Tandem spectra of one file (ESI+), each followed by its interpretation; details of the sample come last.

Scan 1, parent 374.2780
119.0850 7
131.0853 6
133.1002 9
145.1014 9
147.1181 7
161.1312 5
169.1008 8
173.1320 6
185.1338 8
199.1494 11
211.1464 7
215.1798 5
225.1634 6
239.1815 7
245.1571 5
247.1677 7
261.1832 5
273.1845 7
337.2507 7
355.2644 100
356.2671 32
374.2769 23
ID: Fragments with one fitting formula: 173.1320 C13H17+, 169.1008 C13H13+, 147.1181 C11H15+, 145.1014 C11H13+, 131.0853 C10H11+, 119.0850 C9H11+. No formula scored well. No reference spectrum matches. tR 271 s.

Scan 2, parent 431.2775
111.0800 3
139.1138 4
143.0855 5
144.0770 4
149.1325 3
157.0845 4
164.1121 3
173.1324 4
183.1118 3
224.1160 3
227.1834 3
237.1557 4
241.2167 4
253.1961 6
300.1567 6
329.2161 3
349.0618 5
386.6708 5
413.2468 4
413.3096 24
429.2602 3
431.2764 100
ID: The ion is C24H40NaO5+. A better scan would help confirm this. tR 271 s.

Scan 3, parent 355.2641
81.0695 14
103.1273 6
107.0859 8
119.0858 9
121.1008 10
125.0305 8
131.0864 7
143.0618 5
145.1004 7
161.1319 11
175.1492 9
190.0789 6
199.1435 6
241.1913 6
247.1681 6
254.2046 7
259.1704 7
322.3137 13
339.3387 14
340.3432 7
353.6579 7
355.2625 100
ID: Ion formula probably C24H35O2+. tR 272 s.

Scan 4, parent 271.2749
83.0860 2 C6H11+
183.1743 5 C12H23O+ (loss of C4H12N2)
200.1979 4
254.2486 40 C16H32NO+ (loss of NH3)
255.2553 9
271.2747 100 precursor
ID: Tentatively putrescine-C12:0, CCCCCCCCCCCC(=O)NCCCCN or a related isomer (C16H34N2O, [M+H]+). A better scan would help confirm this. (p = 0.54). tR 272 s.

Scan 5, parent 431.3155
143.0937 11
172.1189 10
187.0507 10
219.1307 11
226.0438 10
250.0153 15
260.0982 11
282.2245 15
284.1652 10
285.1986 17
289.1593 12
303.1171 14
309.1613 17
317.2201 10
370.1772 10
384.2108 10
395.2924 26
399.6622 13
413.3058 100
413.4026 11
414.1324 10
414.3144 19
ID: Ion formula probably C27H43O4+. tR 272 s.

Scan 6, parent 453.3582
140.0675 8
143.1063 5 C8H15O2+
145.0989 8
173.1348 5
201.1658 7
213.1668 9
215.1780 10
253.1959 21
255.2152 5
281.2260 14
297.2576 5
363.3067 9 C27H39+ (loss of H10O5)
381.3145 49 C27H41O+ (loss of H8O4)
382.3246 8
399.3260 100 C27H43O2+ (loss of 3 H2O)
400.3277 32
417.2927 6
417.3369 39 C27H45O3+ (loss of 2 H2O)
418.3416 15
419.3468 7
435.3447 9
451.2326 4
ID: The ion is C27H49O5+. A better scan would help confirm this. (p = 0.97). tR 273 s.
Chance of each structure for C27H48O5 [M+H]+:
5b-Cholestane-3a,7a,12a,23R,25-pentol, CC(CC(O)CC(C)(C)O)C1CCC2C3C(O)CC4CC(O)CCC4(C)C3CC(O)C12C, p=0.12
CC(CO)CC(O)CC(C)C1CCC2C3C(O)CC4CC(O)CCC4(C)C3CC(O)C12C, p=0.03
something else, p=0.85

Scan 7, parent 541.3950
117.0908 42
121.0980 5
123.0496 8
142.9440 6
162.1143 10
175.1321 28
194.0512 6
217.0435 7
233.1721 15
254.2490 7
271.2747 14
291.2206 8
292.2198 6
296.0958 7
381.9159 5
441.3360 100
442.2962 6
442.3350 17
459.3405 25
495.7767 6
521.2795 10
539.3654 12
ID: The ion is C27H57O10+. A better scan would help confirm this. Much of the strong signal is not assigned to this ion. tR 273 s.

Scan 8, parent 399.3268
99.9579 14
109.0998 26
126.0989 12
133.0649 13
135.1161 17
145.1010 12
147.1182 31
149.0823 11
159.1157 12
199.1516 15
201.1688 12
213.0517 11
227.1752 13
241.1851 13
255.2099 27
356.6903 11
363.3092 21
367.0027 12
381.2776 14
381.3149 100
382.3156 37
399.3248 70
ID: The ion is C27H43O2+. tR 275 s.

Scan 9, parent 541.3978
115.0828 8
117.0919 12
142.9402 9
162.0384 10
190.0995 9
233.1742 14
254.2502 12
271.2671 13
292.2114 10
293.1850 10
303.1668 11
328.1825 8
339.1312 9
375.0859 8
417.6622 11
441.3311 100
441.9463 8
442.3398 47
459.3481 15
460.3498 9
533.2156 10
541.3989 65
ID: Ion formula probably C27H57O10+. A better scan would help confirm this. Much of the strong signal is not assigned to this ion. tR 275 s.

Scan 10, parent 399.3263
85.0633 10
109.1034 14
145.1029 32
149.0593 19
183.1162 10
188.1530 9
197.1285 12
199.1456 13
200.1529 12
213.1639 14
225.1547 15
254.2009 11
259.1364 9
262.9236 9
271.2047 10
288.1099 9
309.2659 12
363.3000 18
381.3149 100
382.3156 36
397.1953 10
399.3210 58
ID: Precursor loses H2O to 381.3149. No formula scored well. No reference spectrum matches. tR 276 s.

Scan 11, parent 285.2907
83.0849 2 C6H11+
86.0962 31 C5H12N+
87.0987 6
103.1233 5 C5H15N2+
111.1176 2 C8H15+
131.1181 4 C6H15N2O+
148.1189 2
167.1424 2
167.9518 2
181.9713 1
183.1726 5
187.1066 2
196.1118 1
212.1484 2
222.0027 2
227.7756 2
259.1304 2
263.9390 2
268.2633 16 C17H34NO+ (loss of NH3)
269.2695 6
279.0316 2
285.2900 100 precursor
ID: C17H37N2O+; most likely C17H36N2O as [M+H]+. No structure assigned. A better scan would help confirm this. (p = 0.84). tR 276 s.

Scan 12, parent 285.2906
86.0963 15 C5H12N+
87.0995 2
103.1228 1 C5H15N2+
109.1047 1
125.0943 1
130.0902 1
137.1353 1
158.9968 1
161.9963 1
180.0188 1
183.1564 1
191.0673 1
200.1973 1
225.1479 1
239.1902 1
242.1351 1
247.1706 1
255.1663 1
268.2656 11 C17H34NO+ (loss of NH3)
269.2700 2
283.2590 1
285.2909 100 precursor
ID: C17H37N2O+; most likely C17H36N2O as [M+H]+. No structure assigned. (p = 0.90). tR 276 s.

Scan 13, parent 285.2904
86.0967 18 C5H12N+
87.0983 2
95.0857 1 C7H11+
103.1228 4 C5H15N2+
104.1257 1
127.0776 1
183.1764 4
185.0117 1
194.2368 1
200.2021 1 C12H26NO+ (loss of C5H11N)
213.9104 1
217.0753 1
217.1936 1
234.8232 1
245.1646 1
249.1809 1
255.1624 1
256.1143 1
268.0216 1
268.2646 11 C17H34NO+ (loss of NH3)
269.2677 3
285.2906 100 precursor
ID: C17H37N2O+; most likely C17H36N2O as [M+H]+. No structure assigned. A better scan would help confirm this. (p = 0.84). tR 278 s.

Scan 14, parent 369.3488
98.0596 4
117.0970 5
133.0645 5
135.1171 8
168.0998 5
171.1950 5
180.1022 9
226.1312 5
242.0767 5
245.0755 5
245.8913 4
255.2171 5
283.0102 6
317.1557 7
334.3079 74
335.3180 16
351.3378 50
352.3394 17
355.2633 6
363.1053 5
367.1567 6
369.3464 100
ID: Ion formula probably C22H45N2O2+. A better scan would help confirm this. tR 280 s.

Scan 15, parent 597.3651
180.1024 100 C10H14NO2+
181.1057 11
303.1705 15 C17H23N2O3+
305.1865 44 C17H25N2O3+
306.1898 9
595.3490 8
597.3668 15 precursor
ID: [M+H]+ of C33H48N4O6, probably Stercobilinogen, CCC1C(=O)NC(Cc2[nH]c(Cc3[nH]c(CC4NC(=O)C(C)C4CC)c(C)c3CCC(=O)O)c(CCC(=O)O)c2C)C1C. (p = 0.72). tR 281 s.
Chance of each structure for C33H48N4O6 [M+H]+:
Stercobilinogen, CCC1C(=O)NC(Cc2[nH]c(Cc3[nH]c(CC4NC(=O)C(C)C4CC)c(C)c3CCC(=O)O)c(CCC(=O)O)c2C)C1C, p=0.72
something else, p=0.28

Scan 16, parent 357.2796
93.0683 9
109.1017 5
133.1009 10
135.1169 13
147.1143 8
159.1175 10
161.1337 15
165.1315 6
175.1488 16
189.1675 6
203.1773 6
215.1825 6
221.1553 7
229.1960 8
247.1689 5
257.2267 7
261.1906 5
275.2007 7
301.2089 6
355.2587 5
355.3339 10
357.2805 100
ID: The ion is C24H37O2+. tR 281 s.

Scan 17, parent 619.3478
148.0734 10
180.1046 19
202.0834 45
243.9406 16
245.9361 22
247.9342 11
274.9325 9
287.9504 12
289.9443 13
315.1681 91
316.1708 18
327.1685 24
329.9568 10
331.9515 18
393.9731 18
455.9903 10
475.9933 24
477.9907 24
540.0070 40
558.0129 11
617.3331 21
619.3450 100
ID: Ion formula probably C33H48N4NaO6+. A better scan would help confirm this. tR 281 s.

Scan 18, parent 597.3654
180.1023 100 C10H14NO2+
181.1061 12
303.1713 8 C17H23N2O3+
305.1863 55 C17H25N2O3+
306.1901 11
595.3486 5
597.3654 17 precursor
ID: [M+H]+ of C33H48N4O6, probably Stercobilinogen, CCC1C(=O)NC(Cc2[nH]c(Cc3[nH]c(CC4NC(=O)C(C)C4CC)c(C)c3CCC(=O)O)c(CCC(=O)O)c2C)C1C. (p = 0.72). tR 282 s.
Chance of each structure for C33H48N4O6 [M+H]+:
Stercobilinogen, CCC1C(=O)NC(Cc2[nH]c(Cc3[nH]c(CC4NC(=O)C(C)C4CC)c(C)c3CCC(=O)O)c(CCC(=O)O)c2C)C1C, p=0.72
something else, p=0.28

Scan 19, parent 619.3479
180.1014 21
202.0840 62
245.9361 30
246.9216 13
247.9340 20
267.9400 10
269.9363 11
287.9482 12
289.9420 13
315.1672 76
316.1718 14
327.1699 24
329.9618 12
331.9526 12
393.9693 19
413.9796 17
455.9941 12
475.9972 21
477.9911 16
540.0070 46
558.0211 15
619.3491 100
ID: [M+Na]+ of C33H48N4O6, probably Stercobilinogen, CCC1C(=O)NC(Cc2[nH]c(Cc3[nH]c(CC4NC(=O)C(C)C4CC)c(C)c3CCC(=O)O)c(CCC(=O)O)c2C)C1C. Much of the strong signal is not assigned to this ion. tR 283 s.

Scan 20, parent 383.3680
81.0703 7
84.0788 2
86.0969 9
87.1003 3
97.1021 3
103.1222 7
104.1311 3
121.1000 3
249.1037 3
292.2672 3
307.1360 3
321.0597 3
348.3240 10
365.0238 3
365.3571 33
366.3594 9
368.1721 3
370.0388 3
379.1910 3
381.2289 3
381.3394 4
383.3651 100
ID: Precursor loses H2O to 365.3571. Fragments with one fitting formula: 103.1222 C5H15N2+, 97.1021 C7H13+, 86.0969 C5H12N+, 81.0703 C6H9+. No formula scored well. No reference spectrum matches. tR 284 s.

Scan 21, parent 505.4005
114.0918 5 C6H12NO+
131.1172 25 C6H15N2O+
132.1198 3
145.1014 2 C11H13+
154.1261 2
166.0878 2
185.1279 3 C9H17N2O2+
213.1626 4
225.1638 3 C17H21+
321.2574 5
339.2671 5
427.3718 2
469.3773 50 C30H49N2O2+ (loss of 2 H2O)
470.3146 2
470.3864 14 C30H50N2O2+•
471.3915 5
474.6524 3
487.3345 5
487.3884 50 C30H51N2O3+ (loss of H2O)
488.3938 14
489.3987 8
505.4007 100 precursor
ID: C30H53N2O4+; most likely C30H52N2O4 as [M+H]+. No structure assigned. (p = 0.82). tR 284 s.
Chance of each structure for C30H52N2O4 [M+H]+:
CC(=O)NCCCCNC(=O)CCC(C)C1CCC2C3CC(O)C4CC(O)CCC4(C)C3CCC12C (in silico), p=0.08
CC(CCC(=O)NCCCCCC(N)=O)C1CCC2C3C(O)CC4CC(O)CCC4(C)C3CCC12C, p=0.07
CC(=O)NCCCCNC(=O)CCC(C)C1CCC2C3CCC4CC(O)CCC4(C)C3CC(O)C12C (in silico), p=0.06
CC(CCC(=O)NCCN1CCCC1)C1CCC2C3C(O)CC4CC(O)CCC4(C)C3CC(O)C12C, p=0.03
something else, p=0.76

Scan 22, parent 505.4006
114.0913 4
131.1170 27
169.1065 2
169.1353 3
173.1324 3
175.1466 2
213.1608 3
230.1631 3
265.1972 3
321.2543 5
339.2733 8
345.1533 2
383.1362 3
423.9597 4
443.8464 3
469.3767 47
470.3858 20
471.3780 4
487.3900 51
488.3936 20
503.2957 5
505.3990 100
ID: C30H53N2O4+; most likely C30H52N2O4 as [M+H]+. No structure assigned. tR 285 s.

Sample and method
Source: Homo sapiens
Instrument: impact
Method: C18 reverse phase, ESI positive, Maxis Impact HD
Material: feces
Clinical group: healthy
Extract: ethanol-water (9:1)
Time: day 2
Title: Malawi Legume Study
Keywords: Stool, metabolomics
